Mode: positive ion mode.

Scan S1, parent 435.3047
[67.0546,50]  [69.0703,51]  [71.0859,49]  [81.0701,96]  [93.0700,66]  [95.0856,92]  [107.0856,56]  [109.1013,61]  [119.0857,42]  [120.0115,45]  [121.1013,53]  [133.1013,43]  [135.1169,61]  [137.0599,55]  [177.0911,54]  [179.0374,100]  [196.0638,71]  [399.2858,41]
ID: Mass differences fit 2 H2O to 399.2858. Fragments with one fitting formula: 135.1169 C10H15+, 119.0857 C9H11+, 109.1013 C8H13+, 107.0856 C8H11+, 95.0856 C7H11+, 93.0700 C7H9+, 81.0701 C6H9+, 71.0859 C5H11+, 69.0703 C5H9+, 67.0546 C5H7+. No formula scored well. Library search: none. RT = 320 s

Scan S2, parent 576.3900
[57.0704,27] [C4H9+]  [67.0546,21] [C5H7+]  [81.0701,27] [C6H9+]  [83.0857,20] [C6H11+]  [93.0700,15] [C7H9+]  [95.0856,22] [C7H11+]  [97.1013,50] [C7H13+]  [107.0856,21] [C8H11+]  [109.1013,20] [C8H13+]  [125.0962,69] [C8H13O+]  [127.1118,16] [C8H15O+]  [171.1017,14] [C9H15O3+]  [189.1122,65] [C9H17O4+]  [227.1280,100] [C12H19O4+]  [371.2432,61] [C20H35O6+]  [397.2225,29] [C21H33O7+ (C12H21N lost)]  [415.2330,25] [C24H33NO5+•]  [541.3357,21]
ID: Ion formula probably C33H54NO7+. A better scan would help confirm this. Estimated probability 0.81. RT = 319 s

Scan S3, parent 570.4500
[67.0546,36] [C5H7+]  [69.0702,23] [C5H9+]  [81.0701,53] [C6H9+]  [93.0700,33] [C7H9+]  [95.0856,54] [C7H11+]  [97.1013,24] [C7H13+]  [107.0856,39] [C8H11+]  [109.1013,39] [C8H13+]  [119.0856,23] [C9H11+]  [121.1012,33]  [125.0962,32] [C8H13O+]  [135.1168,21] [C10H15+]  [165.0911,21] [C10H13O2+]  [193.1224,100] [C12H17O2+]  [227.1277,39] [C12H19O4+]  [277.2159,23] [C18H29O2+]  [291.1951,62] [C18H27O3+]  [570.4537,49] [C36H60NO4+ precursor]
ID: Ion formula probably C36H60NO4+. Another ion of the same compound would help confirm this. Estimated probability 0.51. RT = 318 s

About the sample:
Organism or sample type: Homo sapiens
Instrument: Q Exactive
Preparation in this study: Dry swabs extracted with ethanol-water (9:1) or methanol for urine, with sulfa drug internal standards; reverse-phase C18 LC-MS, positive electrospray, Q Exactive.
Run details: clinical group: healthy; extract: ethanol-water (9:1); method: C18 positive ESI, Q Exactive; material: feces
Title: Amerindians UrbanizationGradient
Keywords: feces, urine, skin, urban
MassIVE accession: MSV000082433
